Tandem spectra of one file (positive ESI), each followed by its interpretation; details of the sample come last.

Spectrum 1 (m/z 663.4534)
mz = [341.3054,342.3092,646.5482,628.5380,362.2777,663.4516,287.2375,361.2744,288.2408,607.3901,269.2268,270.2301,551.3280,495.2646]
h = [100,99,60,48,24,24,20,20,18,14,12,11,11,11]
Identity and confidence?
Tentative composition C42H64O4P+. Retention time: 485 s.

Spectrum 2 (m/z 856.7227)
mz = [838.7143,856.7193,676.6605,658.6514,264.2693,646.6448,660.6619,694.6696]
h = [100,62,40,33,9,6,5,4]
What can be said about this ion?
Tentatively the lipid HexCer 44:1;O3 (C50H97NO9, [M+H]+). Retention time: 522 s.
Peaks: m/z 856.7193 C50H98NO9+ (precursor); m/z 838.7143 C50H96NO8+ (H2O lost); m/z 694.6696 C44H88NO4+ (C6H10O5 lost); m/z 676.6605 C44H86NO3+ (C6H12O6 lost); m/z 660.6619 C44H86NO2+ (C6H12O7 lost); m/z 658.6514 C44H84NO2+ (C6H14O7 lost); m/z 264.2693 C18H34N+

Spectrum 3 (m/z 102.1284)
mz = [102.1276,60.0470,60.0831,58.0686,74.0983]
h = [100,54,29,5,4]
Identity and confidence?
Tentative composition C6H16N+. Retention time: 520 s.

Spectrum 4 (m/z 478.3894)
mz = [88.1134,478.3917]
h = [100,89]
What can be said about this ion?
Tentative composition C29H52NO4+. A better scan would help confirm this. Retention time: 516 s.

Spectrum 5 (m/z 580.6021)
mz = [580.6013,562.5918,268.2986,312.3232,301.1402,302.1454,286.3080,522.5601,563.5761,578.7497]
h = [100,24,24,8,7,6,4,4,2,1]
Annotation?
Tentative composition C38H78NO2+. A better scan would help confirm this. Retention time: 510 s.
Peaks: m/z 580.6013 C38H78NO2+ (precursor); m/z 563.5761 C38H75O2+ (NH3 lost); m/z 562.5918 C38H76NO+ (H2O lost); m/z 522.5601 C35H72NO+ (C3H6O lost); m/z 268.2986 C18H38N+
Structure candidates for C38H77NO2 [M+H]+, most likely first: N-(1-hydroxyoctadecan-2-yl)icosanamide, CCCCCCCCCCCCCCCCCCCC(=O)NC(CO)CCCCCCCCCCCCCCCC (18%); N-[(2S,3R)-3-hydroxyoctadecan-2-yl]icosanamide, CCCCCCCCCCCCCCCCCCCC(=O)NC(C)C(O)CCCCCCCCCCCCCCC (5%); something else (77%)

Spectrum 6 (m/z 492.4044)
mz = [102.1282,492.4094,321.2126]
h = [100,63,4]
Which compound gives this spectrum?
Low-mass fragments fit 102.1282 C6H16N+. Candidate ion formulas, none certain: C30H54NO4+ (52% of fragment height). If right, neutral C30H53NO4, [M+H]+. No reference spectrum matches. Retention time: 543 s.

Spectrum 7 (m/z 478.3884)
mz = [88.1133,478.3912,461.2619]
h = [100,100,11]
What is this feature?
Tentative composition C29H52NO4+. A better scan would help confirm this. Retention time: 487 s.

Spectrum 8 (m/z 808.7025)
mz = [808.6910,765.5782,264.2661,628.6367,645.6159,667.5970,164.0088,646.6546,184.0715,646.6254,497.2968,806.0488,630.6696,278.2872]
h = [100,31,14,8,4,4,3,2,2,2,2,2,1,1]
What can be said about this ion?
Tentative composition C49H94NO7+. A better scan would help confirm this. Retention time: 518 s.

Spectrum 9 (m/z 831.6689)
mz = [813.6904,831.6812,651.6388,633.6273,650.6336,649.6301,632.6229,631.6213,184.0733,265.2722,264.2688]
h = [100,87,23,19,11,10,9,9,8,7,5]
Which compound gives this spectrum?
Tentative composition C49H92NaO8+. Another ion of the same compound would help confirm this. Retention time: 493 s.

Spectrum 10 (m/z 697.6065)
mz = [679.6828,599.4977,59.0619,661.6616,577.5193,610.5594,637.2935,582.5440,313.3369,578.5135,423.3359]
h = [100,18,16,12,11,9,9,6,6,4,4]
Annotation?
Likely inorganic or metal-containing ion. Retention time: 524 s.

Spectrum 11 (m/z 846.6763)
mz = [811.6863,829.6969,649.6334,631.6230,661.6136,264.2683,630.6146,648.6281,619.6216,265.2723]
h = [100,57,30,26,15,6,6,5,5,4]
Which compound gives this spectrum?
Likely the lipid HexCer 43:2;O2 (C49H93NO8, [M+Na]+). Another ion of the same compound would help confirm this. Retention time: 491 s.
Peaks: m/z 630.6146 C40H81NNaO2+; m/z 264.2683 C18H34N+

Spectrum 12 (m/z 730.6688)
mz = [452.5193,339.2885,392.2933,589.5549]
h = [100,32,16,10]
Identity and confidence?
Candidate ion formulas, none certain: C47H88NO4+ (86% of fragment height). If C47H88NO4+: peaks explained: 589.5549 C39H73O3+, 452.5193 C31H66N+, 339.2885 C21H39O3+. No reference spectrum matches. Retention time: 542 s.

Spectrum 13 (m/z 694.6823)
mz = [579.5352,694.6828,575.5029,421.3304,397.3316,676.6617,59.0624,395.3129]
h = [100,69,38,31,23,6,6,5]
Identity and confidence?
Likely inorganic or metal-containing ion. A better scan would help confirm this. Retention time: 524 s.

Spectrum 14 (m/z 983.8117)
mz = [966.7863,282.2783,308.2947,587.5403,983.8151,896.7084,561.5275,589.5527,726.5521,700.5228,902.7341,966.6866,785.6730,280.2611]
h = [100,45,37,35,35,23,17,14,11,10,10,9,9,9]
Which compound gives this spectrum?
Tentative composition C57H112N2O8P+. Another ion of the same compound would help confirm this. Retention time: 519 s.
Peaks: m/z 983.8151 C57H112N2O8P+ (precursor); m/z 966.7863 C57H109NO8P+ (NH3 lost); m/z 902.7341 C55H101NO6P+ (C2H11NO2 lost); m/z 896.7084 C52H99NO8P+ (C5H13N lost); m/z 726.5521 C42H79O7P+•; m/z 308.2947 C20H38NO+; m/z 282.2783 C18H36NO+

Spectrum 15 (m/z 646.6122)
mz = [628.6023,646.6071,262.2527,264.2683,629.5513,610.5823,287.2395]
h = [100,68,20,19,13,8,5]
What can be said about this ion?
Tentatively the lipid Cer 40:0;O2 (C40H81NO3, [M+Na]+). Another ion of the same compound would help confirm this. Retention time: 490 s.
Peaks: m/z 646.6071 C40H81NNaO3+ (precursor); m/z 628.6023 C40H79NNaO2+ (H2O lost); m/z 264.2683 C18H34N+; m/z 262.2527 C18H32N+

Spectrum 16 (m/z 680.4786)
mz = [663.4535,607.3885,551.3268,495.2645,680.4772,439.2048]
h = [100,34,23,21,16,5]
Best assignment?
[M+NH4]+ of C42H63O4P; best candidate, uncertain: Tris(2,4-di-tert-butylphenyl)phosphate, CC(C)(C)c1ccc(OP(=O)(Oc2ccc(C(C)(C)C)cc2C(C)(C)C)Oc2ccc(C(C)(C)C)cc2C(C)(C)C)c(C(C)(C)C)c1. Likely class: Organic phosphoric acids and derivatives. Retention time: 487 s.
Peaks: m/z 680.4772 C42H67NO4P+ (precursor); m/z 663.4535 C42H64O4P+ (NH3 lost); m/z 607.3885 C38H56O4P+ (C4H11N lost); m/z 551.3268 C34H48O4P+ (C8H19N lost); m/z 495.2645 C30H40O4P+ (C12H27N lost); m/z 439.2048 C26H32O4P+
Structure candidates for C42H63O4P [M+NH4]+, most likely first: Tris(2,4-di-tert-butylphenyl)phosphate, CC(C)(C)c1ccc(OP(=O)(Oc2ccc(C(C)(C)C)cc2C(C)(C)C)Oc2ccc(C(C)(C)C)cc2C(C)(C)C)c(C(C)(C)C)c1 (61%); tris(3,5-ditert-butylphenyl) phosphate, CC(C)(C)c1cc(OP(=O)(Oc2cc(C(C)(C)C)cc(C(C)(C)C)c2)Oc2cc(C(C)(C)C)cc(C(C)(C)C)c2)cc(C(C)(C)C)c1 (4%); something else (35%)

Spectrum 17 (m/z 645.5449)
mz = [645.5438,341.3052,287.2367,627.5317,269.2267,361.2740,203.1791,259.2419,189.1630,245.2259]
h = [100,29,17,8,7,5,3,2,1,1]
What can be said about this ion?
Tentative composition C41H73O5+. Retention time: 485 s.
Peaks: m/z 645.5438 C41H73O5+ (precursor); m/z 627.5317 C41H71O4+ (H2O lost); m/z 361.2740 C23H37O3+; m/z 341.3052 C21H41O3+; m/z 287.2367 C20H31O+; m/z 269.2267 C20H29+; m/z 259.2419 C19H31+; m/z 245.2259 C18H29+; m/z 203.1791 C15H23+; m/z 189.1630 C14H21+

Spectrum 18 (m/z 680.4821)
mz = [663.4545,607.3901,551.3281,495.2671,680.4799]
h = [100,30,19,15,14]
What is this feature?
[M+NH4]+ of C42H63O4P; best candidate, uncertain: Tris(2,4-di-tert-butylphenyl)phosphate, CC(C)(C)c1ccc(OP(=O)(Oc2ccc(C(C)(C)C)cc2C(C)(C)C)Oc2ccc(C(C)(C)C)cc2C(C)(C)C)c(C(C)(C)C)c1. Likely class: Organic phosphoric acids and derivatives. Retention time: 528 s.
Peaks: m/z 680.4799 C42H67NO4P+ (precursor); m/z 663.4545 C42H64O4P+ (NH3 lost); m/z 607.3901 C38H56O4P+ (C4H11N lost); m/z 551.3281 C34H48O4P+ (C8H19N lost); m/z 495.2671 C30H40O4P+ (C12H27N lost)
Structure candidates for C42H63O4P [M+NH4]+, most likely first: Tris(2,4-di-tert-butylphenyl)phosphate, CC(C)(C)c1ccc(OP(=O)(Oc2ccc(C(C)(C)C)cc2C(C)(C)C)Oc2ccc(C(C)(C)C)cc2C(C)(C)C)c(C(C)(C)C)c1 (61%); tris(3,5-ditert-butylphenyl) phosphate, CC(C)(C)c1cc(OP(=O)(Oc2cc(C(C)(C)C)cc(C(C)(C)C)c2)Oc2cc(C(C)(C)C)cc(C(C)(C)C)c2)cc(C(C)(C)C)c1 (4%); something else (35%)

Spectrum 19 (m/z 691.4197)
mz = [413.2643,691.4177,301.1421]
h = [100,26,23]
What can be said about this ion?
Tentative composition C40H60NaO8+. A better scan would help confirm this. Retention time: 524 s.
Peaks: m/z 691.4177 C40H60NaO8+ (precursor); m/z 413.2643 C24H38NaO4+

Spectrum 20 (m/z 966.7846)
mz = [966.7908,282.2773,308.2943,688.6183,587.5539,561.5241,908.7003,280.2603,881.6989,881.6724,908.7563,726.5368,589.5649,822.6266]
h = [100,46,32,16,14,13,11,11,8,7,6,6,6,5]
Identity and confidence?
Tentative composition C57H109NO8P+. A better scan would help confirm this. Retention time: 519 s.

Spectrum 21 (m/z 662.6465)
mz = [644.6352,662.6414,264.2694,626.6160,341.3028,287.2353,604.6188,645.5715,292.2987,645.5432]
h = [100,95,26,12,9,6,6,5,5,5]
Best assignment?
Likely the lipid Cer 43:2;O2 (C43H83NO3, [M+H]+). A better scan would help confirm this. Retention time: 524 s.
Peaks: m/z 662.6414 C43H84NO3+ (precursor); m/z 644.6352 C43H82NO2+ (H2O lost); m/z 292.2987 C20H38N+; m/z 287.2353 C20H31O+; m/z 264.2694 C18H34N+

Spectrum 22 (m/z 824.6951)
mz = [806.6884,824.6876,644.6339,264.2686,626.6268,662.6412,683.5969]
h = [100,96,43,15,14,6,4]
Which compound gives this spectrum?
Neutral losses: H2O to 806.6884, C6H12O6 to 644.6339. No confident formula. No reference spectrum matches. Retention time: 491 s.

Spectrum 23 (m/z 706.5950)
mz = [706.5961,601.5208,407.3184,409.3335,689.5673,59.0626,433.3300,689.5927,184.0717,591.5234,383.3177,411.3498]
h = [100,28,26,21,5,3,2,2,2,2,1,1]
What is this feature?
Tentative composition C43H80NO6+. Retention time: 518 s.
Peaks: m/z 706.5961 C43H80NO6+ (precursor); m/z 601.5208 C39H69O4+ (C4H11NO2 lost); m/z 433.3300 C27H45O4+; m/z 409.3335 C25H45O4+

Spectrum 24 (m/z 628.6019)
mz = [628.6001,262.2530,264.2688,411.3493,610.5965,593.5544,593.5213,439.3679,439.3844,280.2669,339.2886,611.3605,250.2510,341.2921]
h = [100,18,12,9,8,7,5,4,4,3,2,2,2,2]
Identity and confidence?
Ion formula C42H78NO2+; adduct and structure open. A better scan would help confirm this. Retention time: 490 s.

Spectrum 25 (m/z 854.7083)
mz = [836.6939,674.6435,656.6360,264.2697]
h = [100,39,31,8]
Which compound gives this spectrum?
Tentatively the lipid HexCer 44:2;O3 (C50H95NO9, [M+H]+). Retention time: 494 s.
Peaks: m/z 836.6939 C50H94NO8+ (H2O lost); m/z 674.6435 C44H84NO3+ (C6H12O6 lost); m/z 656.6360 C44H82NO2+ (C6H14O7 lost); m/z 264.2697 C18H34N+

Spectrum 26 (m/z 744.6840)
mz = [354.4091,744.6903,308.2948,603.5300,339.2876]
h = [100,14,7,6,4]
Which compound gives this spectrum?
Candidate ion formulas, none certain: C46H91NNaO4+ (95% of fragment height). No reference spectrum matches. Retention time: 516 s.

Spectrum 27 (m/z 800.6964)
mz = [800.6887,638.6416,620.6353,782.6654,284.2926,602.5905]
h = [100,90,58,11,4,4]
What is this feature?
Neutral losses: C6H10O5 to 638.6416, C6H12O6 to 620.6353. No confident formula. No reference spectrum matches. Retention time: 500 s.

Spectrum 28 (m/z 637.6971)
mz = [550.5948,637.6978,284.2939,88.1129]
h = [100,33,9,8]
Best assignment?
Likely inorganic or metal-containing ion. Retention time: 544 s.

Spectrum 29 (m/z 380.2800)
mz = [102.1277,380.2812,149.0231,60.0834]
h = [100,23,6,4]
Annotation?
Candidate ion formulas, none certain: C22H38NO4+ (76% of fragment height). If right, neutral C22H37NO4, [M+H]+. If C22H38NO4+: main product ions: 149.0231 C8H5O3+, 102.1277 C6H16N+. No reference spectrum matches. Retention time: 525 s.

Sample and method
Sample origin: Mus musculus
Sample metadata: strain: C57BL/6; treatment: high-fat diet; time: 24 weeks of age; material: dorsal root ganglia
Dataset: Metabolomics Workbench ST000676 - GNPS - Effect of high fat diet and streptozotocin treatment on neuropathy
